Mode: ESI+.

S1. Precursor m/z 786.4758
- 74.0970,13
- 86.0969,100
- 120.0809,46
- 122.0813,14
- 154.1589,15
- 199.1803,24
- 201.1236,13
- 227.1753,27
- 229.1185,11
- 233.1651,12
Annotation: By mass alone: 154.1589 C10H20N+, 122.0813 C4H12NO3+, 120.0809 C8H10N+, 86.0969 C5H12N+. Possible markers: 120.0809 (phenylalanine immonium), 86.0969 (leucine or isoleucine immonium). Eluted at 480 s.

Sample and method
Source given for the study: environmental samples
Acquired on: Q Exactive HF
Preparation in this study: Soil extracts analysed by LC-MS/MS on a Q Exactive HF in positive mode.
This injection: method: positive mode LC-MS/MS, Q Exactive HF; setting: forest; material: forest soil
Data set: Tuebingen Forest Soil Meta-Metabolome
